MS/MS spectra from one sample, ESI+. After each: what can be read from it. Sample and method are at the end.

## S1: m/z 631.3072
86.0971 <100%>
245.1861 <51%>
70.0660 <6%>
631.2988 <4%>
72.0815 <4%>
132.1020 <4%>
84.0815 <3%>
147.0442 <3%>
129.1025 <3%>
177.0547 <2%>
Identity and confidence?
Small ions: 86.0971 C5H12N+. Ranked ion formulas (unconfirmed): C29H47N2O13+, score 0.23. CE 27.5.

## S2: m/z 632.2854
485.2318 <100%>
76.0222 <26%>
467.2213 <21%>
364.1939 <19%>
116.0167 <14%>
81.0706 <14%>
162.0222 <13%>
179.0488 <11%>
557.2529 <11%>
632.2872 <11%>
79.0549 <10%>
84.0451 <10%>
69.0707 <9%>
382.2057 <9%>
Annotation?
Losses from the precursor: C2H5NO2 to 557.2529. CE 27.5.

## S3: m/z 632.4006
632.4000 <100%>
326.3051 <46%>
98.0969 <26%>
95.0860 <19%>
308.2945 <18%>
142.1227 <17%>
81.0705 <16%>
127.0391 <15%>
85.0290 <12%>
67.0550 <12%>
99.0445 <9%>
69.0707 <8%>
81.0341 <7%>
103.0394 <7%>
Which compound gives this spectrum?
Best ion formula, uncertain: C32H58NO11+. CE 27.5.
Peak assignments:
  m/z 632.4000 precursor
  m/z 326.3051 C20H40NO2+
  m/z 308.2945 C20H38NO+
  m/z 142.1227 C8H16NO+
  m/z 127.0391 C6H7O3+
  m/z 103.0394 C4H7O3+
  m/z 99.0445 C5H7O2+
  m/z 98.0969 C6H12N+
  m/z 95.0860 C7H11+
  m/z 85.0290 C4H5O2+
  m/z 81.0705 C6H9+
  m/z 81.0341 C5H5O+
  m/z 69.0707 C5H9+
  m/z 67.0550 C5H7+

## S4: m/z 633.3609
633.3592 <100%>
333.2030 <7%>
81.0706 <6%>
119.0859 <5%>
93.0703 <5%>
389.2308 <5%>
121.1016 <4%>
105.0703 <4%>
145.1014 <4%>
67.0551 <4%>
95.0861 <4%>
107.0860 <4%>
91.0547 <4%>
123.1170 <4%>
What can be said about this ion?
Small ions: 145.1014 C11H13+, 123.1170 C9H15+, 121.1016 C9H13+, 119.0859 C9H11+, 107.0860 C8H11+, 105.0703 C8H9+, 95.0861 C7H11+, 93.0703 C7H9+, 91.0547 C7H7+. CE 27.5.

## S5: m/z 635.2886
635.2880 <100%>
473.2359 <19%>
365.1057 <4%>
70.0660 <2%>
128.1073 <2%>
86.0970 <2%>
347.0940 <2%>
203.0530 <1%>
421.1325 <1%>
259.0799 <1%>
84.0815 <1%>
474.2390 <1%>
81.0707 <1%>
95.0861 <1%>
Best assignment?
Losses from the precursor: C6H10O5 to 473.2359. Small ions: 128.1073 C7H14NO+, 86.0970 C5H12N+. CE 27.5.

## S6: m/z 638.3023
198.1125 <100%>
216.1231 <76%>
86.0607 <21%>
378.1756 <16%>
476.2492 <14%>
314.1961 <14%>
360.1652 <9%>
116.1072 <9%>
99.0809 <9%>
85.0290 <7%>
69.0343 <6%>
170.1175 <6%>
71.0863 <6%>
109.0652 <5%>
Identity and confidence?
Losses from the precursor: C6H10O5 to 476.2492, C12H20O10 to 314.1961. Ranked ion formulas (unconfirmed): C28H48NO15+, score 0.81. If C28H48NO15+: fragments: 476.2492 C22H38NO10+, 378.1756 C16H28NO9+, 360.1652 C16H26NO8+, 314.1961 C16H28NO5+, 216.1231 C10H18NO4+, 198.1125 C10H16NO3+, 170.1175 C9H16NO2+, 109.0652 C7H9O+, 99.0809 C6H11O+, 85.0290 C4H5O2+, 71.0863 C5H11+, 69.0343 C4H5O+. CE 27.5.

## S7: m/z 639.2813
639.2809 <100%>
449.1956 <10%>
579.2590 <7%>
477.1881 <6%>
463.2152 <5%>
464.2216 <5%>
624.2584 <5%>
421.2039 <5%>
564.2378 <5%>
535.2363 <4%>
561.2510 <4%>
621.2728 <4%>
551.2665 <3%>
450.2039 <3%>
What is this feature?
Likely formula C36H38N4O7 ([M+H]+, ion C36H39N4O7+). Class: Tetrapyrroles and derivatives. CE 27.5.
Peak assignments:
  m/z 639.2809 precursor
  m/z 624.2584 C35H36N4O7+•
  m/z 621.2728 C36H37N4O6+
  m/z 579.2590 C34H35N4O5+
  m/z 564.2378 C35H34NO6+
  m/z 561.2510 C34H33N4O4+
  m/z 551.2665 C33H35N4O4+
  m/z 464.2216 C31H30NO3+
  m/z 463.2152 C31H29NO3+•
  m/z 450.2039 C25H28N3O5+
  m/z 449.1956 C27H29O6+
  m/z 421.2039 C27H25N4O+

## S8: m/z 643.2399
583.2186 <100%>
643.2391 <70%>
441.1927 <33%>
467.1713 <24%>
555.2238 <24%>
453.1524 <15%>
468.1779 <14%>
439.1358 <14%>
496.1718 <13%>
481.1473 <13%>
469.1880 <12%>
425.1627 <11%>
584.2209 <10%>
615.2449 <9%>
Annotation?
Best ion formula, uncertain: C34H35N4O9+. CE 27.5.
Peak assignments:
  m/z 643.2391 precursor
  m/z 615.2449 C33H35N4O8+
  m/z 583.2186 C32H31N4O7+
  m/z 555.2238 C31H31N4O6+
  m/z 496.1718 C25H26N3O8+
  m/z 481.1473 C24H23N3O8+•
  m/z 469.1880 C27H25N4O4+
  m/z 468.1779 C24H26N3O7+
  m/z 453.1524 C23H23N3O7+•

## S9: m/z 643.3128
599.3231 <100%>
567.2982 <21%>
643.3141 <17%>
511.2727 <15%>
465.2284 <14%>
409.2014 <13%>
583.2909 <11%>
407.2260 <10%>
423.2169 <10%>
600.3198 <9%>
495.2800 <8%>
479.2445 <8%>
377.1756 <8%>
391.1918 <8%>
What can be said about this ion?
Best ion formula, uncertain: C36H43N4O7+. CE 27.5.
Peak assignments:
  m/z 643.3141 precursor
  m/z 599.3231 C35H43N4O5+
  m/z 583.2909 C34H39N4O5+
  m/z 567.2982 C34H39N4O4+
  m/z 423.2169 C26H31O5+
  m/z 407.2260 C29H29NO+•

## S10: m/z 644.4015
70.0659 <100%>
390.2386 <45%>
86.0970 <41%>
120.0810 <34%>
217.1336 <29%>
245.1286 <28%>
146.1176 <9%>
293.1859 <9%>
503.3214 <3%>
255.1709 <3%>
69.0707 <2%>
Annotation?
Small ions: 146.1176 C7H16NO2+, 120.0810 C8H10N+, 86.0970 C5H12N+. CE 27.5.

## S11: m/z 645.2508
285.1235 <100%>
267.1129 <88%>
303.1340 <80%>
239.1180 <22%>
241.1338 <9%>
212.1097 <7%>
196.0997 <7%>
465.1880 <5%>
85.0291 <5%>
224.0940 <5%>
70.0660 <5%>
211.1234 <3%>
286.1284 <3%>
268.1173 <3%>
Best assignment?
Ranked ion formulas (unconfirmed): C28H41N2O15+, score 0.27. CE 27.5.

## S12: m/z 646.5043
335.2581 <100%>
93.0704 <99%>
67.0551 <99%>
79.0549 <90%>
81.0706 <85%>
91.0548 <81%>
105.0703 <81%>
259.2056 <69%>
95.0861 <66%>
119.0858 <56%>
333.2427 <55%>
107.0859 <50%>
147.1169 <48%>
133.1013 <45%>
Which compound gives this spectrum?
Best ion formula, uncertain: C39H68NO6+. CE 27.5.
Peak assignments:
  m/z 335.2581 C21H35O3+
  m/z 333.2427 C21H33O3+
  m/z 259.2056 C18H27O+
  m/z 147.1169 C11H15+
  m/z 133.1013 C10H13+
  m/z 119.0858 C9H11+
  m/z 107.0859 C8H11+
  m/z 105.0703 C8H9+
  m/z 95.0861 C7H11+
  m/z 93.0704 C7H9+
  m/z 91.0548 C7H7+
  m/z 81.0706 C6H9+
  m/z 79.0549 C6H7+
  m/z 67.0551 C5H7+

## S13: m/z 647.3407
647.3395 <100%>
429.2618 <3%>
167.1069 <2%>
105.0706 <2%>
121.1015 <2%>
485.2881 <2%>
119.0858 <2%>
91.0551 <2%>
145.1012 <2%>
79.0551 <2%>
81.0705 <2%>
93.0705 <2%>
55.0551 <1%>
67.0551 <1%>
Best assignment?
Likely formula C33H52O11 ([M+Na]+, ion C33H52NaO11+). CE 27.5.
Peak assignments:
  m/z 647.3395 precursor
  m/z 485.2881 C27H42NaO6+
  m/z 429.2618 C24H38NaO5+
  m/z 167.1069 C10H15O2+
  m/z 145.1012 C11H13+
  m/z 121.1015 C9H13+
  m/z 119.0858 C9H11+
  m/z 105.0706 C8H9+
  m/z 93.0705 C7H9+
  m/z 91.0551 C7H7+
  m/z 81.0705 C6H9+
  m/z 79.0551 C6H7+
  m/z 67.0551 C5H7+
  m/z 55.0551 C4H7+

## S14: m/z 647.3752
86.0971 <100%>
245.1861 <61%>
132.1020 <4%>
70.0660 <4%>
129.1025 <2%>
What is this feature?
Small ions: 86.0971 C5H12N+. Ranked ion formulas (unconfirmed): C31H55N2O12+, score 0.26. CE 27.5.

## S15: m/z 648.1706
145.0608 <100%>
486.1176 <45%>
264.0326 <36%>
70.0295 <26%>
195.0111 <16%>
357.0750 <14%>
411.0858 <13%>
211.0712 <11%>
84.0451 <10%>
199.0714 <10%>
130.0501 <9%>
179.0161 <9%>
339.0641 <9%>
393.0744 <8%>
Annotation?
Likely formula C25H33N3O15S ([M+H]+, ion C25H34N3O15S+). Class: Carboxylic acids and derivatives. CE 27.5.
Peak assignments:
  m/z 486.1176 C19H24N3O10S+
  m/z 411.0858 C17H19N2O8S+
  m/z 393.0744 C17H17N2O7S+
  m/z 357.0750 C14H17N2O7S+
  m/z 264.0326 C12H10NO4S+
  m/z 211.0712 C9H11N2O4+
  m/z 199.0714 C8H11N2O4+
  m/z 195.0111 C9H7O3S+
  m/z 179.0161 C9H7O2S+
  m/z 145.0608 C5H9N2O3+
  m/z 130.0501 C5H8NO3+
  m/z 84.0451 C4H6NO+
  m/z 70.0295 C3H4NO+

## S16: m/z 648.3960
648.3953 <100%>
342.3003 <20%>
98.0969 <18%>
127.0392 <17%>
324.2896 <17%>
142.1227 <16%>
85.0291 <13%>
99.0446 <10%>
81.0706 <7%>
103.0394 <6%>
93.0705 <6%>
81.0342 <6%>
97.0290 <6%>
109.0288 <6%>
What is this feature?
Best ion formula, uncertain: C32H58NO12+. CE 27.5.
Peak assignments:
  m/z 648.3953 precursor
  m/z 342.3003 C20H40NO3+
  m/z 324.2896 C20H38NO2+
  m/z 142.1227 C8H16NO+
  m/z 127.0392 C6H7O3+
  m/z 109.0288 C6H5O2+
  m/z 103.0394 C4H7O3+
  m/z 99.0446 C5H7O2+
  m/z 98.0969 C6H12N+
  m/z 97.0290 C5H5O2+
  m/z 93.0705 C7H9+
  m/z 85.0291 C4H5O2+
  m/z 81.0706 C6H9+
  m/z 81.0342 C5H5O+

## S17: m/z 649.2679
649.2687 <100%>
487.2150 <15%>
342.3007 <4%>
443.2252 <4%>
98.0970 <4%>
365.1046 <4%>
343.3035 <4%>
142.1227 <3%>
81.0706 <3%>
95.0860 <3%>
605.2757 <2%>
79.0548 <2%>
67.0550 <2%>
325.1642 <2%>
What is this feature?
Losses from the precursor: C6H10O5 to 487.2150. Small ions: 142.1227 C8H16NO+, 98.0970 C6H12N+, 95.0860 C7H11+, 79.0548 C6H7+. CE 27.5.

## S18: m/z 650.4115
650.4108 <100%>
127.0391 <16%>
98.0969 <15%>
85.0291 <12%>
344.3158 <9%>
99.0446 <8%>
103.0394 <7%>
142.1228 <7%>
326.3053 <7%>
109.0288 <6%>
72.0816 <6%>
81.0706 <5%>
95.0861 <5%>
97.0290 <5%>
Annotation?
Likely formula C32H59NO12 ([M+H]+, ion C32H60NO12+). CE 27.5.
Peak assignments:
  m/z 650.4108 precursor
  m/z 344.3158 C20H42NO3+
  m/z 326.3053 C20H40NO2+
  m/z 142.1228 C8H16NO+
  m/z 127.0391 C6H7O3+
  m/z 109.0288 C6H5O2+
  m/z 103.0394 C4H7O3+
  m/z 99.0446 C5H7O2+
  m/z 98.0969 C6H12N+
  m/z 97.0290 C5H5O2+
  m/z 95.0861 C7H11+
  m/z 85.0291 C4H5O2+
  m/z 81.0706 C6H9+
  m/z 72.0816 C4H10N+

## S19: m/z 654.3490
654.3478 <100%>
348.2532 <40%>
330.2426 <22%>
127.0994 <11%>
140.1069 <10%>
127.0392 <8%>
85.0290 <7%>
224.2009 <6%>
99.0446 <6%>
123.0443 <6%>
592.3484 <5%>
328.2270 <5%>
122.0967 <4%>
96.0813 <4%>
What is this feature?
Best ion formula, uncertain: C33H52NO12+. CE 27.5.
Peak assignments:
  m/z 654.3478 precursor
  m/z 592.3484 C32H50NO9+
  m/z 348.2532 C21H34NO3+
  m/z 330.2426 C21H32NO2+
  m/z 328.2270 C21H30NO2+
  m/z 224.2009 C14H26NO+
  m/z 140.1069 C8H14NO+
  m/z 127.0392 C6H7O3+
  m/z 123.0443 C7H7O2+
  m/z 122.0967 C8H12N+
  m/z 99.0446 C5H7O2+
  m/z 96.0813 C6H10N+
  m/z 85.0290 C4H5O2+

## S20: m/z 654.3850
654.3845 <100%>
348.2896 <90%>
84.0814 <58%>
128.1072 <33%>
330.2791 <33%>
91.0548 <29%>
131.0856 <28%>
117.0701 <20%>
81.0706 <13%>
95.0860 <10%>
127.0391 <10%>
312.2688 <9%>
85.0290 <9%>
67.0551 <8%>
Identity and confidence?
Best ion formula, uncertain: C34H56NO11+. CE 27.5.
Peak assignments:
  m/z 654.3845 precursor
  m/z 348.2896 C22H38NO2+
  m/z 330.2791 C22H36NO+
  m/z 312.2688 C22H34N+
  m/z 131.0856 C10H11+
  m/z 128.1072 C7H14NO+
  m/z 127.0391 C6H7O3+
  m/z 117.0701 C9H9+
  m/z 95.0860 C7H11+
  m/z 91.0548 C7H7+
  m/z 85.0290 C4H5O2+
  m/z 84.0814 C5H10N+
  m/z 81.0706 C6H9+
  m/z 67.0551 C5H7+

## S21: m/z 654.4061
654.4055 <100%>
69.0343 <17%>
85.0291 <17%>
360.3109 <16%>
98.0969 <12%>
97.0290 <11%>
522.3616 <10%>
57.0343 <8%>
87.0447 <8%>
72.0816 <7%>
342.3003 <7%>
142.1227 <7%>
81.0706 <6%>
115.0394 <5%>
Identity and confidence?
Best ion formula, uncertain: C31H60NO13+. CE 27.5.
Peak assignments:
  m/z 654.4055 precursor
  m/z 360.3109 C20H42NO4+
  m/z 342.3003 C20H40NO3+
  m/z 115.0394 C5H7O3+
  m/z 97.0290 C5H5O2+
  m/z 87.0447 C4H7O2+
  m/z 85.0291 C4H5O2+
  m/z 81.0706 C6H9+
  m/z 69.0343 C4H5O+
  m/z 57.0343 C3H5O+

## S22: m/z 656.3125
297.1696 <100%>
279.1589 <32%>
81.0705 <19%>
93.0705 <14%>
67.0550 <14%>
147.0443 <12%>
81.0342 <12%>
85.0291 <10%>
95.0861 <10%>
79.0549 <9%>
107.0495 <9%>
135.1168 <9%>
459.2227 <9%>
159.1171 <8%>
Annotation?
Ranked ion formulas (unconfirmed): C28H50NO16+, score 0.84. If C28H50NO16+: fragment formulas: 459.2227 C22H35O10+, 297.1696 C16H25O5+, 279.1589 C16H23O4+, 159.1171 C12H15+, 147.0443 C9H7O2+, 135.1168 C10H15+, 107.0495 C7H7O+, 95.0861 C7H11+, 93.0705 C7H9+, 85.0291 C4H5O2+, 81.0705 C6H9+, 81.0342 C5H5O+, 79.0549 C6H7+, 67.0550 C5H7+. CE 27.5.

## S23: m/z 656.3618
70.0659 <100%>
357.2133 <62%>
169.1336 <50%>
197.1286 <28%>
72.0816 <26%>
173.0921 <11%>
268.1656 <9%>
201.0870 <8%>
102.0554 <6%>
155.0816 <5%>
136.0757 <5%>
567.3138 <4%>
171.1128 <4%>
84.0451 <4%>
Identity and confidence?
Best ion formula, uncertain: C29H50N7O10+. CE 27.5.
Peak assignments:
  m/z 567.3138 C26H43N6O8+
  m/z 268.1656 C13H22N3O3+
  m/z 201.0870 C8H13N2O4+
  m/z 197.1286 C10H17N2O2+
  m/z 173.0921 C7H13N2O3+
  m/z 171.1128 C8H15N2O2+
  m/z 169.1336 C9H17N2O+
  m/z 155.0816 C7H11N2O2+
  m/z 136.0757 C8H10NO+
  m/z 102.0554 C4H8NO2+
  m/z 72.0816 C4H10N+
  m/z 70.0659 C4H8N+
Chance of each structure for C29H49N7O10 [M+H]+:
  CC(C)CC(NC(=O)C(NC(=O)C1CCCN1C(=O)C(CCC(=O)O)NC(=O)C(CCC(N)=O)NC(=O)C(C)O)C(C)C)C(N)=O (in silico) (0.11)
  other (0.89)

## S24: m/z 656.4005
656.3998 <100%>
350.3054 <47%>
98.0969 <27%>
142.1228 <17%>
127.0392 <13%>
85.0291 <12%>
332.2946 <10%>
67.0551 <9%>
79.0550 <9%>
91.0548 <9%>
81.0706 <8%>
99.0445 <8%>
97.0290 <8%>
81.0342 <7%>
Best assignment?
Best ion formula, uncertain: C34H58NO11+. CE 27.5.
Peak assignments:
  m/z 656.3998 precursor
  m/z 350.3054 C22H40NO2+
  m/z 332.2946 C22H38NO+
  m/z 142.1228 C8H16NO+
  m/z 127.0392 C6H7O3+
  m/z 99.0445 C5H7O2+
  m/z 98.0969 C6H12N+
  m/z 97.0290 C5H5O2+
  m/z 91.0548 C7H7+
  m/z 85.0291 C4H5O2+
  m/z 81.0706 C6H9+
  m/z 81.0342 C5H5O+
  m/z 79.0550 C6H7+
  m/z 67.0551 C5H7+

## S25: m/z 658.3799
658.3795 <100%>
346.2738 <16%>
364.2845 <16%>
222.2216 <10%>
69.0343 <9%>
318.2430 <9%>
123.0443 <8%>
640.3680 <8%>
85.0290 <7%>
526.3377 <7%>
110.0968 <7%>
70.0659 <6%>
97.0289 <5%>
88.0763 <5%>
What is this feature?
Losses from the precursor: C5H8O4 to 526.3377. Ranked ion formulas (unconfirmed): C33H56NO12+, score 0.88. If C33H56NO12+: main product ions: 640.3680 C33H54NO11+, 526.3377 C28H48NO8+, 364.2845 C22H38NO3+, 346.2738 C22H36NO2+, 318.2430 C20H32NO2+, 222.2216 C15H28N+, 123.0443 C7H7O2+, 110.0968 C7H12N+, 97.0289 C5H5O2+, 88.0763 C4H10NO+, 85.0290 C4H5O2+, 70.0659 C4H8N+, 69.0343 C4H5O+. CE 27.5.

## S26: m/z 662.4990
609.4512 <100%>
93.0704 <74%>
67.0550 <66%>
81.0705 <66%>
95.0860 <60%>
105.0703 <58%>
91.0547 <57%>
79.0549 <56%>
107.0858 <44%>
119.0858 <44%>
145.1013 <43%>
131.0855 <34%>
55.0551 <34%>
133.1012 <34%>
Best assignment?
Best ion formula, uncertain: C39H68NO7+. CE 27.5.
Peak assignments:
  m/z 609.4512 C39H61O5+
  m/z 145.1013 C11H13+
  m/z 133.1012 C10H13+
  m/z 131.0855 C10H11+
  m/z 119.0858 C9H11+
  m/z 107.0858 C8H11+
  m/z 105.0703 C8H9+
  m/z 95.0860 C7H11+
  m/z 93.0704 C7H9+
  m/z 91.0547 C7H7+
  m/z 81.0705 C6H9+
  m/z 79.0549 C6H7+
  m/z 67.0550 C5H7+
  m/z 55.0551 C4H7+

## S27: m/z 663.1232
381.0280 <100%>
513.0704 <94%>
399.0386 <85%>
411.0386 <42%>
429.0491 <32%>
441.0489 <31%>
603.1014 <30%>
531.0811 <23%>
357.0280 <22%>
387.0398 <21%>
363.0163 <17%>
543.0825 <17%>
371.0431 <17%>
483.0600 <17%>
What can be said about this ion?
Losses from the precursor: C2H4O2 to 603.1014, C5H8O4 to 531.0811, C6H12O6 to 483.0600. CE 27.5.

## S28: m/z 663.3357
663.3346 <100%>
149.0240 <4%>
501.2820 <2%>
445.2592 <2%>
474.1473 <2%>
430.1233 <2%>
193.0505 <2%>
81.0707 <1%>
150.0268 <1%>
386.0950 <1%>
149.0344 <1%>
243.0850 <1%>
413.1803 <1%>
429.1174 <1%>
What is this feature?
Losses from the precursor: C6H10O5 to 501.2820. Small ions: 149.0344 C7H5N2O2+. CE 27.5.

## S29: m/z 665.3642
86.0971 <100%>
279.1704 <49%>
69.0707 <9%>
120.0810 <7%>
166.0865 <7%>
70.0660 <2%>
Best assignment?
Small ions: 166.0865 C9H12NO2+, 120.0810 C8H10N+. CE 27.5.

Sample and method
Species named by the depositors: Pinellia ternata
MS platform: Q Exactive
Project: Reference metabolome of Pinellia ternata, several tissues, redundant spectra removed
